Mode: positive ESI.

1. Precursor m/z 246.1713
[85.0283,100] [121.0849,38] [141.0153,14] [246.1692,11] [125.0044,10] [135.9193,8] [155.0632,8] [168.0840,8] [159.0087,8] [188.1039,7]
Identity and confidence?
Ion formula probably C12H24NO4+. Retention 96 s.
Peak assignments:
  m/z 85.0283 C4H5O2+
  m/z 121.0849 C5H13O3+
  m/z 246.1692 C12H24NO4+ (precursor)

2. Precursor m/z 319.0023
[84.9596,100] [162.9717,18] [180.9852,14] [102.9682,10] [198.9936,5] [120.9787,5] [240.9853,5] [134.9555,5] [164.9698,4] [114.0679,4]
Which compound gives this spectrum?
Likely inorganic or metal-containing ion. Retention 102 s.

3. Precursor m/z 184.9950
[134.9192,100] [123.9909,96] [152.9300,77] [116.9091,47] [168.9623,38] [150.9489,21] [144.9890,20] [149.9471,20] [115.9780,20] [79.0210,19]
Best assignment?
Likely inorganic or metal-containing ion. Retention 104 s.

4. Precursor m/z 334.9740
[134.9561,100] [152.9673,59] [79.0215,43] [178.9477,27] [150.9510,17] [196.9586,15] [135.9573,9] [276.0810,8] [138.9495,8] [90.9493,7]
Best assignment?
Likely inorganic or metal-containing ion. Retention 108 s.

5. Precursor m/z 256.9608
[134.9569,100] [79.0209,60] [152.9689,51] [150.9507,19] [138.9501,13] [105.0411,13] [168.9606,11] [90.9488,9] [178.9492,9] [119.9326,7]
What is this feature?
Likely inorganic or metal-containing ion. Retention 114 s.

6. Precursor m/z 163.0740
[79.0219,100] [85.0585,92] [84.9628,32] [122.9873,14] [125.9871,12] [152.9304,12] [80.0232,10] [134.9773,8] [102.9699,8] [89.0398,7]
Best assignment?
Unknown. Retention 114 s.

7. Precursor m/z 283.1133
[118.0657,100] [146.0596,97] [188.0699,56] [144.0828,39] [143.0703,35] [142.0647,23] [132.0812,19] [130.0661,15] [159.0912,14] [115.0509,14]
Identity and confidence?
Fragments with one fitting formula: 132.0812 C9H10N+, 130.0661 C9H8N+, 118.0657 C8H8N+. Tentative formulas, best first: C13H19N2O3S+ 0.16. Retention 117 s.

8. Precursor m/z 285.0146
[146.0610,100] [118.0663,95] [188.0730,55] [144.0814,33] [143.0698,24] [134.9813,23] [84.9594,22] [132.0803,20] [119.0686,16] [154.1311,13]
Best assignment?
Unassigned. Retention 119 s.

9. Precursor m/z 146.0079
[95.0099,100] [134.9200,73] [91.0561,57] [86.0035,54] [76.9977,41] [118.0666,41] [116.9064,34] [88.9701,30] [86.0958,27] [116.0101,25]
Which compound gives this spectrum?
Unknown. Retention 120 s.

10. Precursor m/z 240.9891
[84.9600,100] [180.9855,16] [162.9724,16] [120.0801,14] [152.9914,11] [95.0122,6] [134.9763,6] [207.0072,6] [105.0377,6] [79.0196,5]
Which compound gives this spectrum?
Likely inorganic or metal-containing ion. Retention 123 s.

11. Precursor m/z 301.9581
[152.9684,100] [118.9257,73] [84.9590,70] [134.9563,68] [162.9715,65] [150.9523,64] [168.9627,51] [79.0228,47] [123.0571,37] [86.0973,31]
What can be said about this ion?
Fragments with one fitting formula: 86.0973 C5H12N+. Possible markers: 86.0973 (leucine or isoleucine immonium). Retention 128 s.

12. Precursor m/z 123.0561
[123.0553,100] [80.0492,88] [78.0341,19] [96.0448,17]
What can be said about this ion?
[M+H]+ of C6H6N2O, probably Nicotinamide, NC(=O)c1cccnc1. Likely class: Pyridines and derivatives. Retention 129 s.
Peak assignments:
  m/z 78.0341 C5H4N+ loss of CH3NO
  m/z 80.0492 C5H6N+ loss of HNCO
  m/z 96.0448 C5H6NO+ loss of HCN
  m/z 123.0553 C6H7N2O+ (precursor)
Ranked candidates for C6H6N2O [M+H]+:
  Nicotinamide, NC(=O)c1cccnc1: 90%
  other: 10%

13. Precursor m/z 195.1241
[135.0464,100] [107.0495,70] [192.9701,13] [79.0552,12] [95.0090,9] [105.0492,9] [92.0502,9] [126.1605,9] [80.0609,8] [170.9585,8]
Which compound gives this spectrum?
Fragments with one fitting formula: 92.0502 C6H6N+. Retention 136 s.

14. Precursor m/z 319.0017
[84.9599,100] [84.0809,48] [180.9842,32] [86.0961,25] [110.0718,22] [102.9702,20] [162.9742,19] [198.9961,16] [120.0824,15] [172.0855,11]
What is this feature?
Fragments with one fitting formula: 86.0961 C5H12N+, 84.0809 C5H10N+. Possible markers: 86.0961 (leucine or isoleucine immonium), 84.0809 (lysine or pipecolate immonium). Retention 136 s.

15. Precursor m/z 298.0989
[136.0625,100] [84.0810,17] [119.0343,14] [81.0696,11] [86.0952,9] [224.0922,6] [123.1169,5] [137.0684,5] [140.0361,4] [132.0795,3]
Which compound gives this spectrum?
C11H16N5O3S+; most likely C11H15N5O3S as [M+H]+. No structure assigned. Retention 137 s.
Peak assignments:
  m/z 81.0696 C6H9+
  m/z 84.0810 C5H10N+
  m/z 86.0952 C5H12N+
  m/z 119.0343 C5H3N4+
  m/z 136.0625 C5H6N5+
Ranked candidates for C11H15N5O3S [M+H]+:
  5'-methylthioadenosine, CSCC1OC(n2cnc3c(N)ncnc32)C(O)C1O: 10%
  CSC1C(O)C(CO)OC1n1cnc2c(N)ncnc21: 7%
  CC1(n2cnc3c(N)ncnc32)OC(CO)C(O)C1S: 6%
  2-(6-aminopurin-9-yl)-5-(2-sulfanylethyl)oxolane-3,4-diol, Nc1ncnc2c1ncn2C1OC(CCS)C(O)C1O: 3%
  other: 74%

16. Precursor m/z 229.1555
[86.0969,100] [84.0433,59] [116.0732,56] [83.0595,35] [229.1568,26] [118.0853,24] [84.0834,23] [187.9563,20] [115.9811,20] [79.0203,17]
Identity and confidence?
C11H21N2O3+; most likely C11H20N2O3 as [M+H]+. No structure assigned. Likely class: Carboxylic acids and derivatives. Retention 137 s.
Peak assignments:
  m/z 83.0595 C4H7N2+
  m/z 84.0433 C4H6NO+
  m/z 86.0969 C5H12N+
  m/z 118.0853 C5H12NO2+
  m/z 229.1568 C11H21N2O3+ (precursor)

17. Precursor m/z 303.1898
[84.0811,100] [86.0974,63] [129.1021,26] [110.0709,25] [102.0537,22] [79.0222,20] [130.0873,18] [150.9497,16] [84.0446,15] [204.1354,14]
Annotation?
Fragments with one fitting formula: 102.0537 C4H8NO2+, 86.0974 C5H12N+, 84.0811 C5H10N+. Possible markers: 86.0974 (leucine or isoleucine immonium), 84.0811 (lysine or pipecolate immonium). Retention 138 s.

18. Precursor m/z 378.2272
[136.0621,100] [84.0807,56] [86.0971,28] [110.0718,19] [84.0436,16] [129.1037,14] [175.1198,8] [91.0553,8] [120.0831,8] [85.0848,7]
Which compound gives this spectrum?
Fragments with one fitting formula: 129.1037 C6H13N2O+, 86.0971 C5H12N+, 84.0807 C5H10N+. Possible markers: 86.0971 (leucine or isoleucine immonium), 84.0807 (lysine or pipecolate immonium). Retention 138 s.

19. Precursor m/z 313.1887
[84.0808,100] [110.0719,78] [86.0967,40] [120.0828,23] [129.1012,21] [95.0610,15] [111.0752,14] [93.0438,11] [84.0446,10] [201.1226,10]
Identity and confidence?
C14H25N4O4+; most likely C14H24N4O4 as [M+H]+. No structure assigned. Retention 140 s.
Peak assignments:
  m/z 84.0446 C4H6NO+
  m/z 84.0808 C5H10N+
  m/z 86.0967 C5H12N+
  m/z 93.0438 C5H5N2+
  m/z 95.0610 C5H7N2+
  m/z 110.0719 C5H8N3+
  m/z 129.1012 C6H13N2O+
  m/z 201.1226 C9H17N2O3+

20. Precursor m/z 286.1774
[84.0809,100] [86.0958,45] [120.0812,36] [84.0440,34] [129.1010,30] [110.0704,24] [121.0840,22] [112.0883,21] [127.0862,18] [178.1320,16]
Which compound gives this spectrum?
Fragments with one fitting formula: 120.0812 C8H10N+, 86.0958 C5H12N+, 84.0809 C5H10N+. Possible markers: 120.0812 (phenylalanine immonium), 86.0958 (leucine or isoleucine immonium), 84.0809 (lysine or pipecolate immonium). Tentative formulas, best first: C13H24N3O4+ 0.21. Retention 142 s.

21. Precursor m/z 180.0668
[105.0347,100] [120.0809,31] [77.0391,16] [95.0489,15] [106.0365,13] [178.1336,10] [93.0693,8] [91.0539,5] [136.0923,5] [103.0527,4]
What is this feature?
[M+H]+ of C9H9NO3, probably Hippuric acid, O=C(O)CNC(=O)c1ccccc1. Likely class: Benzene and substituted derivatives. Retention 142 s.
Peak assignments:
  m/z 77.0391 C6H5+ phenyl
  m/z 91.0539 C7H7+ loss of C2H3NO3
  m/z 93.0693 C7H9+ loss of C2HNO3
  m/z 95.0489 C6H7O+ loss of C3H3NO2
  m/z 105.0347 C7H5O+ benzoyl
Ranked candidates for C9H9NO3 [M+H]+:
  Hippuric acid, O=C(O)CNC(=O)c1ccccc1: 73%
  other: 27%

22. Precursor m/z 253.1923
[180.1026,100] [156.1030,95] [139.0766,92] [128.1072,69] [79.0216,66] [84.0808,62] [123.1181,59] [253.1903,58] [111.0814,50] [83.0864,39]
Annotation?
Ion formula probably C14H25N2O2+. Retention 142 s.
Peak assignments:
  m/z 83.0864 C6H11+
  m/z 84.0808 C5H10N+
  m/z 111.0814 C7H11O+
  m/z 123.1181 C9H15+
  m/z 128.1072 C7H14NO+
  m/z 139.0766 C8H11O2+
  m/z 156.1030 C8H14NO2+ loss of C6H11N
  m/z 180.1026 C10H14NO2+ loss of C4H11N
  m/z 253.1903 C14H25N2O2+ (precursor)

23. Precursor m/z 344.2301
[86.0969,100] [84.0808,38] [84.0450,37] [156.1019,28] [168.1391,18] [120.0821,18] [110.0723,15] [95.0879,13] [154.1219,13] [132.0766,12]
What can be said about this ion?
Ion formula probably C14H34NO8+. This scan alone may not settle the call. Retention 145 s.
Peak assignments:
  m/z 154.1219 C9H16NO+
  m/z 156.1019 C8H14NO2+
  m/z 168.1391 C10H18NO+

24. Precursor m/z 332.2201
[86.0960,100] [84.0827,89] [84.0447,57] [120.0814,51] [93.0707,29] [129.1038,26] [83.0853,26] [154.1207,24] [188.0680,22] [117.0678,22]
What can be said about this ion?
Fragments with one fitting formula: 129.1038 C6H13N2O+, 120.0814 C8H10N+, 93.0707 C7H9+, 86.0960 C5H12N+, 83.0853 C6H11+. Possible markers: 120.0814 (phenylalanine immonium), 86.0960 (leucine or isoleucine immonium). Retention 145 s.

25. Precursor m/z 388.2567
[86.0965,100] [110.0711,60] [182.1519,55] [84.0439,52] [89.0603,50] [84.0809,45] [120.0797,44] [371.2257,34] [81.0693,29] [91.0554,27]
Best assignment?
Fragments with one fitting formula: 89.0603 C4H9O2+, 86.0965 C5H12N+, 84.0809 C5H10N+. Possible markers: 89.0603 (polyethylene glycol unit), 86.0965 (leucine or isoleucine immonium), 84.0809 (lysine or pipecolate immonium). Retention 145 s.

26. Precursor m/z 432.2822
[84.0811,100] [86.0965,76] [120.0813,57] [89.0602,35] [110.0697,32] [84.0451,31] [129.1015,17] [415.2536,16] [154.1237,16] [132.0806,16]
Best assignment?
The ion is C18H42NO10+. Likely class: Organooxygen compounds. This scan alone may not settle the call. Retention 146 s.
Peak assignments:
  m/z 89.0602 C4H9O2+
  m/z 154.1237 C9H16NO+
  m/z 415.2536 C18H39O10+ loss of NH3

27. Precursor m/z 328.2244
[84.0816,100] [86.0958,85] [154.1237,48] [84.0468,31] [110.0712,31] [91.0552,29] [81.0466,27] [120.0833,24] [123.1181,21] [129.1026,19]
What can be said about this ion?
Fragments with one fitting formula: 123.1181 C9H15+, 91.0552 C7H7+, 86.0958 C5H12N+, 84.0816 C5H10N+, 81.0466 C4H5N2+. Possible markers: 91.0552 (benzyl or tropylium), 86.0958 (leucine or isoleucine immonium), 84.0816 (lysine or pipecolate immonium). Tentative formulas, best first: C16H30N3O4+ 0.15. Retention 146 s.

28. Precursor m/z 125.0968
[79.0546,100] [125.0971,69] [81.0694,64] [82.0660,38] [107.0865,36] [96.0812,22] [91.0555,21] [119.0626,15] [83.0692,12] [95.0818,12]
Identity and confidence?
C8H13O+; most likely C8H12O as [M+H]+. No structure assigned. Retention 148 s.
Peak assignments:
  m/z 79.0546 C6H7+ loss of C2H6O
  m/z 81.0694 C6H9+ loss of C2H4O
  m/z 91.0555 C7H7+ loss of CH6O
  m/z 107.0865 C8H11+ loss of H2O
  m/z 125.0971 C8H13O+ (precursor)

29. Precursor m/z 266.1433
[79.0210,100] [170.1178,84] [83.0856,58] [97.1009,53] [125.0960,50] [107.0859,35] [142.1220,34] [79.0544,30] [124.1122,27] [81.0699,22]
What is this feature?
Tentative formulas, best first: C11H24NO4S+ 0.55. The first would be C11H23NO4S as [M+H]+. Under C11H24NO4S+: main product ions: 170.1178 C9H16NO2+, 142.1220 C8H16NO+, 125.0960 C8H13O+, 124.1122 C8H14N+, 107.0859 C8H11+, 97.1009 C7H13+, 83.0856 C6H11+, 81.0699 C6H9+, 79.0544 C6H7+, 79.0210 C2H7OS+. Retention 149 s.

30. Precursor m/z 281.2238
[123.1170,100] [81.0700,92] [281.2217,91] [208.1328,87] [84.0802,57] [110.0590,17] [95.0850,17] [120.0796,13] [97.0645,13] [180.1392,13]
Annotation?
Fragments with one fitting formula: 84.0802 C5H10N+. Possible markers: 84.0802 (lysine or pipecolate immonium). Tentative formulas, best first: C16H29N2O2+ 0.42. Retention 150 s.

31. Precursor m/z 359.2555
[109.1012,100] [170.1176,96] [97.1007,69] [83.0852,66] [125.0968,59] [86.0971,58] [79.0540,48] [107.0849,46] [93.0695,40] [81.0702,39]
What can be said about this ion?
Ion formula probably C18H35N2O5+. This ion alone may not settle the call. Retention 151 s.
Peak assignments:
  m/z 79.0540 C6H7+
  m/z 81.0702 C6H9+
  m/z 83.0852 C6H11+
  m/z 86.0971 C5H12N+
  m/z 93.0695 C7H9+
  m/z 97.1007 C7H13+
  m/z 107.0849 C8H11+
  m/z 109.1012 C8H13+
  m/z 125.0968 C8H13O+
  m/z 170.1176 C9H16NO2+

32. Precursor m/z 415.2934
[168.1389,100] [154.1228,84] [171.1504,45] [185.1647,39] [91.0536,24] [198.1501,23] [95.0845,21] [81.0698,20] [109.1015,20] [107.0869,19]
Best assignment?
Fragments with one fitting formula: 109.1015 C8H13+, 107.0869 C8H11+. Retention 157 s.

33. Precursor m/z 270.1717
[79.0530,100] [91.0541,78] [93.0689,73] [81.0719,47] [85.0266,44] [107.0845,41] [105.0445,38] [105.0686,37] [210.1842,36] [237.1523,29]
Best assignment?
Ion formula probably C14H24NO4+. Retention 157 s.
Peak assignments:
  m/z 79.0530 C6H7+
  m/z 91.0541 C7H7+
  m/z 93.0689 C7H9+
  m/z 105.0686 C8H9+
  m/z 107.0845 C8H11+

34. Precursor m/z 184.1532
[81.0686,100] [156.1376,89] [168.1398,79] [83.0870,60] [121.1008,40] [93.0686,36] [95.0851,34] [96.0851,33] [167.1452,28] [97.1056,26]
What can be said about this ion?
Not annotated. Retention 167 s.

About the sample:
Species: Mus musculus
Instrument: maXis
Material: footpad tissue
Data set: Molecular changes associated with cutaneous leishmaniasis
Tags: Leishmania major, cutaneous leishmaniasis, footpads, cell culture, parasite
